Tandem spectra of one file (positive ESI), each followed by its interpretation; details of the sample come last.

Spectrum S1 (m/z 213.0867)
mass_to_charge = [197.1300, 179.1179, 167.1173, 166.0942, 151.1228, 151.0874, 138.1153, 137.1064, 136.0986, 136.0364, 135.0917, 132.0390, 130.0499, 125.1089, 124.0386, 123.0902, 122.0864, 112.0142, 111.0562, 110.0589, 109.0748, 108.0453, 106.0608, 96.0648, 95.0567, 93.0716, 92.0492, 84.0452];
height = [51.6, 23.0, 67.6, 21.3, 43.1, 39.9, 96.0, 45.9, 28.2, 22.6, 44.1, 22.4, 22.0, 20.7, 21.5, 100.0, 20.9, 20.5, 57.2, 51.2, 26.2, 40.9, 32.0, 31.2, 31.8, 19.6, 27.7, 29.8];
Tentative composition C9H13N2O4+. Eluted at 0.4 min.

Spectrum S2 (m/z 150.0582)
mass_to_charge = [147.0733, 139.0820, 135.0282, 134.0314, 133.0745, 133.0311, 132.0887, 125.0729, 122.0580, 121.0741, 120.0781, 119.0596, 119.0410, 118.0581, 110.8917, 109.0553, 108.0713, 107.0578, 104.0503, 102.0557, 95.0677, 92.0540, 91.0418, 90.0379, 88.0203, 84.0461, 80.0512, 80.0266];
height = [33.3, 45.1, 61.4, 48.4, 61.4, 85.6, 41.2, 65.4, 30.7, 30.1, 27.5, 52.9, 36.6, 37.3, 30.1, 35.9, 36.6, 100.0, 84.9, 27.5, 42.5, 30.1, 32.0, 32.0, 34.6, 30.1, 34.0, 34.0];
Tentative composition C5H12NO2S+. Much of the strong signal is not assigned to this ion. Eluted at 0.4 min.

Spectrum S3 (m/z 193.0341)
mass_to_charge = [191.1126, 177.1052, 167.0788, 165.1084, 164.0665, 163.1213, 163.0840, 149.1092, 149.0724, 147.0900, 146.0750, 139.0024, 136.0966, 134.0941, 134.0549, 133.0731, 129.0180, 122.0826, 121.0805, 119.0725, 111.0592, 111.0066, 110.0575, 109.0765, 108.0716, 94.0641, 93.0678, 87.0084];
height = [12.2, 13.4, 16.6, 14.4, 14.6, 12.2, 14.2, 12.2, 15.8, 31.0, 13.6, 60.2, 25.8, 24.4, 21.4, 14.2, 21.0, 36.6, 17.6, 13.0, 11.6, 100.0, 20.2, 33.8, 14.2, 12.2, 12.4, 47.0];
[M+H]+ of C6H8O7; best candidate, uncertain: Citric acid, O=C(O)CC(O)(CC(=O)O)C(=O)O. Much of the strong signal is not assigned to this ion. Eluted at 0.5 min.

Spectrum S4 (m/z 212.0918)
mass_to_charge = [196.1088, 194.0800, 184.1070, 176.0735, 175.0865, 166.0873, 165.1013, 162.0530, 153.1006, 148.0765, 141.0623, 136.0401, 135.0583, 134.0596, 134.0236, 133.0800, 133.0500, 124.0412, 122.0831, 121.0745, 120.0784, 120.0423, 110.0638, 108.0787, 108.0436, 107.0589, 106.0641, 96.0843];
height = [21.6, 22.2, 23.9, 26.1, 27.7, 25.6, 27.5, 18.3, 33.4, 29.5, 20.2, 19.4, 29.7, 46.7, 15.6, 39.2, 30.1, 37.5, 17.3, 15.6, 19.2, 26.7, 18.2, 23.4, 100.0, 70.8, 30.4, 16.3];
Likely formula C10H13NO4 ([M+H]+, ion C10H14NO4+). Eluted at 0.6 min.

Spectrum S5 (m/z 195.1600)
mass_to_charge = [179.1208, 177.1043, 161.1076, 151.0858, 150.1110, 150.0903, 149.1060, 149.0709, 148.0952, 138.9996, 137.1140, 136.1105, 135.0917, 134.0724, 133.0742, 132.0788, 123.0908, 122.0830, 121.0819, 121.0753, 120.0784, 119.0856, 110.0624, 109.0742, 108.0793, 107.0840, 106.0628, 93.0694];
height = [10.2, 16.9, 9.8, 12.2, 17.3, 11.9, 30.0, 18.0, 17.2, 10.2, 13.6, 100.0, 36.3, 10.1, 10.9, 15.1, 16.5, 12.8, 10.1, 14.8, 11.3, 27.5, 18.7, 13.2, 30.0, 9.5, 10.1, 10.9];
Ion formula C10H19N4+; adduct and structure open. Much of the strong signal is not assigned to this ion. Eluted at 0.4 min.

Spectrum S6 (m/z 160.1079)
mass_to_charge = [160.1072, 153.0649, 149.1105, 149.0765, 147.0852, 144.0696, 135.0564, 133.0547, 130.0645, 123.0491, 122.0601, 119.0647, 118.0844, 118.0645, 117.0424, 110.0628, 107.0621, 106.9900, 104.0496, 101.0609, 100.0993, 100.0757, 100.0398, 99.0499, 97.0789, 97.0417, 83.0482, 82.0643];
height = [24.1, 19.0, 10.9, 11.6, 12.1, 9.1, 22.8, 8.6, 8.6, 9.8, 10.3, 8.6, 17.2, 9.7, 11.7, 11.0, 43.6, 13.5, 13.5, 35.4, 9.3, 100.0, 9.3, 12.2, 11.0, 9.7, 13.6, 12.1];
Tentative composition C6H14N3O2+. Much of the strong signal is not assigned to this ion. Eluted at 0.6 min.

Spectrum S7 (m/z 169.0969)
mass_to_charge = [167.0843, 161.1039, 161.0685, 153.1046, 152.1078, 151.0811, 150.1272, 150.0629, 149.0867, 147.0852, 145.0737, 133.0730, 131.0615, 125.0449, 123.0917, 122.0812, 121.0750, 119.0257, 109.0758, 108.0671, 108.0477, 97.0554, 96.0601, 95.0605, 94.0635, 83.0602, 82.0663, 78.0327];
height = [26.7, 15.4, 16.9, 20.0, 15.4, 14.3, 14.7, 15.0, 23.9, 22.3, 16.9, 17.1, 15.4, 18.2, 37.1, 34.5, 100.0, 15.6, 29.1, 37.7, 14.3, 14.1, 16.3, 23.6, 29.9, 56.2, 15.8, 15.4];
Likely formula C8H12N2O2 ([M+H]+, ion C8H13N2O2+). Much of the strong signal is not assigned to this ion. Eluted at 0.7 min.

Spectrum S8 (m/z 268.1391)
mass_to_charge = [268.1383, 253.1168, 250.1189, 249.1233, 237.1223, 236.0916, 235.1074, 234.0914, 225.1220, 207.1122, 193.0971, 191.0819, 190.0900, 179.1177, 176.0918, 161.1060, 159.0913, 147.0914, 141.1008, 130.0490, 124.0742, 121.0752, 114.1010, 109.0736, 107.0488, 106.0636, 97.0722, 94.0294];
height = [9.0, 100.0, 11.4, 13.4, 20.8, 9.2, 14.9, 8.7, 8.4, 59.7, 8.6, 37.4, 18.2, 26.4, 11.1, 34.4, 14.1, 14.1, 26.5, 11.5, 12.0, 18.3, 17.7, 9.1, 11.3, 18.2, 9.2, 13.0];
Tentative composition C11H18N5O3+. A better scan would help confirm this. Eluted at 0.7 min.
Peak formulas, by exact mass: 94.0294 C5H4NO+ loss of C6H14N4O2; 107.0488 C7H7O+ loss of C4H11N5O2; 121.0752 C7H9N2+ loss of C4H9N3O3; 124.0742 C5H8N4+•; 130.0490 C5H8NO3+ loss of C6H10N4; 147.0914 C9H11N2+ loss of C2H7N3O3; 159.0913 C10H11N2+ loss of CH7N3O3; 161.1060 C10H13N2+ loss of CH5N3O3; 176.0918 C8H10N5+ loss of C3H8O3; 179.1177 C10H15N2O+ loss of CH3N3O2; 191.0819 C10H11N2O2+ loss of CH7N3O; 193.0971 C10H13N2O2+ loss of CH5N3O; 235.1074 C10H13N5O2+•; 237.1223 C10H15N5O2+•; 249.1233 C11H15N5O2+•; 253.1168 C10H15N5O3+•; 268.1383 precursor

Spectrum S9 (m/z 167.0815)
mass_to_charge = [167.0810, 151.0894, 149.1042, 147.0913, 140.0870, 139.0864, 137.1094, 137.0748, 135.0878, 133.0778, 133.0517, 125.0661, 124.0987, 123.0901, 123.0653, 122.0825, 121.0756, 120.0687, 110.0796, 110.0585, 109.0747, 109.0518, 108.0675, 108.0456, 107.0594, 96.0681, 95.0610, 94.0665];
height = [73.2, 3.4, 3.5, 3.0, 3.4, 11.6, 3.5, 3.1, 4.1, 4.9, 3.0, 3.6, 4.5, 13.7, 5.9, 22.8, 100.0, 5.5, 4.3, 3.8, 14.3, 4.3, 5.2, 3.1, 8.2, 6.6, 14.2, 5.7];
Likely formula C8H10N2O2 ([M+H]+, ion C8H11N2O2+). Eluted at 0.4 min.
Peak formulas, by exact mass: 95.0610 C5H7N2+ loss of C3H4O2; 107.0594 C6H7N2+ loss of C2H4O2; 109.0747 C6H9N2+ loss of C2H2O2; 121.0756 C7H9N2+ loss of CH2O2; 139.0864 C7H11N2O+ loss of CO; 167.0810 precursor

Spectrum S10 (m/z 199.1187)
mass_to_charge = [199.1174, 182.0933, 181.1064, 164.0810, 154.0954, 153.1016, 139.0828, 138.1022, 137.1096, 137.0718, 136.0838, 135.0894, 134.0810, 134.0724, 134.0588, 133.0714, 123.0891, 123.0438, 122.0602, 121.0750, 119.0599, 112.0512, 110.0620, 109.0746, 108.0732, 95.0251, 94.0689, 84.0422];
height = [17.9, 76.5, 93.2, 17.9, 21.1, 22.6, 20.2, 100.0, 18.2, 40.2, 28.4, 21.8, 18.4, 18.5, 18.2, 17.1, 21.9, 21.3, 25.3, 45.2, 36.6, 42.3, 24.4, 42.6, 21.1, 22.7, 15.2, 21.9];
Likely formula C8H14N4O2 ([M+H]+, ion C8H15N4O2+). Eluted at 0.4 min.
Peak formulas, by exact mass: 95.0251 C4H3N2O+ loss of C4H12N2O; 112.0512 C4H6N3O+ loss of C4H9NO; 119.0599 C7H7N2+ loss of CH8N2O2; 121.0750 C7H9N2+ loss of CH6N2O2; 122.0602 C7H8NO+ loss of CH7N3O; 134.0724 C7H8N3+ loss of CH7NO2; 137.0718 C7H9N2O+ loss of CH6N2O; 138.1022 C7H12N3+ loss of CH3NO2; 164.0810 C8H10N3O+ loss of H2O + NH3; 182.0933 C8H12N3O2+ loss of NH3; 199.1174 precursor

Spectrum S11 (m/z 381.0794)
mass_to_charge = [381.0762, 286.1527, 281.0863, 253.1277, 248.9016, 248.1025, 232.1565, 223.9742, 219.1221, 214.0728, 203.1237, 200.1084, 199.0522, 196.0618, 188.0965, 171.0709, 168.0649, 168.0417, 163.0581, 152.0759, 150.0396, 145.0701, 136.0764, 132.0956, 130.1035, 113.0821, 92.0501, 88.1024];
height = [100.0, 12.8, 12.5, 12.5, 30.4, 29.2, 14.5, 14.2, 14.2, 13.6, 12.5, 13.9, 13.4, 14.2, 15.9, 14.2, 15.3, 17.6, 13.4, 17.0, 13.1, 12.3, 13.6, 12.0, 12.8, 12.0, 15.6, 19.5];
Likely inorganic or metal-containing ion. A better scan would help confirm this. Eluted at 0.3 min.

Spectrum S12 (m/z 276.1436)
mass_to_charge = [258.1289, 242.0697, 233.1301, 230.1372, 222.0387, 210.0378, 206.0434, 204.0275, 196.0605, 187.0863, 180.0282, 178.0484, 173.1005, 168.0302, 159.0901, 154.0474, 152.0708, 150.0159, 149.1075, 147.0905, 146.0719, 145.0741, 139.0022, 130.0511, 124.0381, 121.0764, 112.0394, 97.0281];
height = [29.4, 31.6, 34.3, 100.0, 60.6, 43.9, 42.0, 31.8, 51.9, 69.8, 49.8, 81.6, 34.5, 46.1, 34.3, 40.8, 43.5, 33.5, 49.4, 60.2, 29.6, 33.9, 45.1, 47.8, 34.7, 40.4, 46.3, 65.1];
Tentative composition C12H22NO6+. A better scan would help confirm this. Eluted at 0.7 min.

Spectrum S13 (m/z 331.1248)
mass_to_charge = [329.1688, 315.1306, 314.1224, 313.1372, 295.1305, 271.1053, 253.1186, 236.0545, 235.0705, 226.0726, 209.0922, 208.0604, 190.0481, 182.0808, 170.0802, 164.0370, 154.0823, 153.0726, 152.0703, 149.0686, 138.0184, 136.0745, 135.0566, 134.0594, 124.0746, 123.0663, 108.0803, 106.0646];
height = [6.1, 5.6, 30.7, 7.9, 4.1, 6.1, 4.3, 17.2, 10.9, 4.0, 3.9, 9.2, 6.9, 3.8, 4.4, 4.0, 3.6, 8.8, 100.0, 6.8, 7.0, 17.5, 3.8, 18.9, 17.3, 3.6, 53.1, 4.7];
Tentative composition C12H19N4O7+. A better scan would help confirm this. Eluted at 0.6 min.
Peak formulas, by exact mass: 106.0646 C7H8N+; 108.0803 C7H10N+; 124.0746 C7H10NO+; 134.0594 C8H8NO+ loss of C4H11N3O6; 138.0184 C6H4NO3+ loss of C6H15N3O4; 152.0703 C8H10NO2+ loss of C4H9N3O5; 170.0802 C8H12NO3+ loss of C4H7N3O4; 208.0604 C10H10NO4+ loss of C2H9N3O3; 235.0705 C11H11N2O4+ loss of CH8N2O3; 236.0545 C11H10NO5+ loss of CH9N3O2; 314.1224 C12H18N4O6+•

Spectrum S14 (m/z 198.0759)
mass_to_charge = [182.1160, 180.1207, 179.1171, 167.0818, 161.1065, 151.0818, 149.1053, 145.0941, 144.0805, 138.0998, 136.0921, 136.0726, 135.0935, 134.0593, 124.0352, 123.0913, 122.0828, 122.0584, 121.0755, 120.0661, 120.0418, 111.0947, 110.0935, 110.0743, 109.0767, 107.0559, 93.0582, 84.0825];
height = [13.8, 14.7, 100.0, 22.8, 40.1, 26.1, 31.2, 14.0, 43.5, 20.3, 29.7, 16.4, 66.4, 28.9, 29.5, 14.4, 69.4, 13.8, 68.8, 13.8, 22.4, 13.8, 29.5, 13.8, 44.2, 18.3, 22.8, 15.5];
Ion formula C9H12NO4+; adduct and structure open. A better scan would help confirm this. Much of the strong signal is not assigned to this ion. Eluted at 0.6 min.

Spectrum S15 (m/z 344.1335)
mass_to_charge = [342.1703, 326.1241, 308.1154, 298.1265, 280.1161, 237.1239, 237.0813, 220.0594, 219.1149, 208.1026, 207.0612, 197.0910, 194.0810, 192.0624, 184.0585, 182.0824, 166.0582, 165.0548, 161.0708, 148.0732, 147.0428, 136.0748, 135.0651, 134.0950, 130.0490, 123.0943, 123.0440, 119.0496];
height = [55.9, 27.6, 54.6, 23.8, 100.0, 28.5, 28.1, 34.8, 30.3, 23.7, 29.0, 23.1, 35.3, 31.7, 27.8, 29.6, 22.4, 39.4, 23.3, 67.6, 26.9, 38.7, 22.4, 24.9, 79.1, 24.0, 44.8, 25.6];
Tentative composition C15H22NO8+. Eluted at 0.7 min.
Peak formulas, by exact mass: 119.0496 C8H7O+; 123.0440 C7H7O2+; 130.0490 C5H8NO3+; 135.0651 C5H11O4+; 136.0748 C8H10NO+; 147.0428 C9H7O2+ loss of C6H15NO6; 165.0548 C9H9O3+ loss of C6H13NO5; 182.0824 C9H12NO3+ loss of C6H10O5; 194.0810 C10H12NO3+ loss of C5H10O5; 280.1161 C14H18NO5+ loss of CH2O2 + H2O; 298.1265 C14H20NO6+ loss of CH2O2; 326.1241 C15H20NO7+ loss of H2O

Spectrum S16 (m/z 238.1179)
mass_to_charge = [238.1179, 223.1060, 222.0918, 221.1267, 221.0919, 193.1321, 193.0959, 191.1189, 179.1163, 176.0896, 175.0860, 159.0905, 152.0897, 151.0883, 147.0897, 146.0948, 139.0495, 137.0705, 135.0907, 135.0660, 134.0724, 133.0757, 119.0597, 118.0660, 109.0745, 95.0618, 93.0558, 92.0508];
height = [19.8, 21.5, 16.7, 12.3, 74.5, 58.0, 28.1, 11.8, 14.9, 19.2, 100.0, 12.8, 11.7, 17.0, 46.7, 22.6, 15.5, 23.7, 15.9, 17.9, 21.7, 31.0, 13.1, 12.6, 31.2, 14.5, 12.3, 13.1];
Neutral losses: NH3 to 221.0919, CH3NO to 193.0959, C5H7NO3 to 109.0745. Small ions: 133.0757 C8H9N2+, 118.0660 C8H8N+. Eluted at 0.8 min.

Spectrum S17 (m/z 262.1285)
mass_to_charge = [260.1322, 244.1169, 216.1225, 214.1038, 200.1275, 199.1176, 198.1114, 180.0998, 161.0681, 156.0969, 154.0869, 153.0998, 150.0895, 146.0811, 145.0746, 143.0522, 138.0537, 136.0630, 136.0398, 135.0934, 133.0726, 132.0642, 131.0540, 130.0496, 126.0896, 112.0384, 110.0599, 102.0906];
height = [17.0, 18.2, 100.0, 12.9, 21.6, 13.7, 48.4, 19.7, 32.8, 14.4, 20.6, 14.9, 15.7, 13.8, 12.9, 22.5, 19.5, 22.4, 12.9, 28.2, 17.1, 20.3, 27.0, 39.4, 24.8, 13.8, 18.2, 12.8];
Likely formula C11H19NO6 ([M+H]+, ion C11H20NO6+). Eluted at 0.4 min.
Peak formulas, by exact mass: 102.0906 C5H12NO+ loss of C6H8O5; 110.0599 C6H8NO+ loss of C5H12O5; 112.0384 C5H6NO2+ loss of C6H14O4; 130.0496 C5H8NO3+ loss of C6H12O3; 132.0642 C5H10NO3+ loss of C6H10O3; 136.0398 C7H6NO2+ loss of C4H14O4; 138.0537 C7H8NO2+ loss of C4H12O4; 146.0811 C6H12NO3+ loss of C5H8O3; 154.0869 C8H12NO2+ loss of C3H8O4; 198.1114 C10H16NO3+ loss of CH2O2 + H2O; 200.1275 C10H18NO3+ loss of CH2O3; 216.1225 C10H18NO4+ loss of CH2O2; 244.1169 C11H18NO5+ loss of H2O

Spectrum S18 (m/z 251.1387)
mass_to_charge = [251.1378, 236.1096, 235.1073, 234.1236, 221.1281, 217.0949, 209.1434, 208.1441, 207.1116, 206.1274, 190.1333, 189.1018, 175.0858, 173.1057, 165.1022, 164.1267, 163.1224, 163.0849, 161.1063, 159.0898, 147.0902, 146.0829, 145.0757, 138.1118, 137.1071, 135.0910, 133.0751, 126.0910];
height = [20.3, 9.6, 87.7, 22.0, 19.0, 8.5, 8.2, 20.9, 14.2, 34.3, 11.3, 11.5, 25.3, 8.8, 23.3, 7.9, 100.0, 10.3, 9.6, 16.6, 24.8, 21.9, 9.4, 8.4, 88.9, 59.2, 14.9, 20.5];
Tentative composition C13H19N2O3+. Eluted at 0.7 min.
Peak formulas, by exact mass: 126.0910 C7H12NO+ loss of C6H7NO2; 133.0751 C8H9N2+ loss of C5H10O3; 135.0910 C8H11N2+ loss of C5H8O3; 137.1071 C8H13N2+ loss of C5H6O3; 145.0757 C9H9N2+ loss of C4H10O3; 146.0829 C9H10N2+•; 161.1063 C10H13N2+ loss of C3H6O3; 163.1224 C10H15N2+ loss of C3H4O3; 165.1022 C9H13N2O+ loss of C4H6O2; 175.0858 C10H11N2O+ loss of C3H8O2; 189.1018 C11H13N2O+ loss of C2H6O2; 207.1116 C11H15N2O2+ loss of C2H4O; 221.1281 C12H17N2O2+ loss of CH2O; 235.1073 C12H15N2O3+ loss of CH4; 251.1378 precursor

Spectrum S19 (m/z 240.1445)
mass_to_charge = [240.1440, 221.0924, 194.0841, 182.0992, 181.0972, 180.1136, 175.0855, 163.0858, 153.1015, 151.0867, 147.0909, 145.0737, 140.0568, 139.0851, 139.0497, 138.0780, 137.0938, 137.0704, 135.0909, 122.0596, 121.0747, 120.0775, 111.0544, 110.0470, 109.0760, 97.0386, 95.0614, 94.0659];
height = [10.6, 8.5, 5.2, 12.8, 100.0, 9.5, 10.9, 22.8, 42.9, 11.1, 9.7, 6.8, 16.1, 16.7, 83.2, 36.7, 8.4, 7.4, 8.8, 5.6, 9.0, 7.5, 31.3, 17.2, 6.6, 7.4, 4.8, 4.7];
Small ions: 139.0497 C6H7N2O2+, 109.0760 C6H9N2+. Eluted at 0.8 min.

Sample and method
Sample origin: Solanum tuberosum
Acquired on: maXis Impact
Preparation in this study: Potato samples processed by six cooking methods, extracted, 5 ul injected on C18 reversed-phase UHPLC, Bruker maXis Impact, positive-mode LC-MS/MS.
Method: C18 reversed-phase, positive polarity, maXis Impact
Treatment: Chips
Flesh color: Purple
Material: potato tuber
Strain: Purple Majesty
Data set: Potato Metabolites - C18-LC-MS/MS - Positive Polarity
Tags: Potato metabolites
Repository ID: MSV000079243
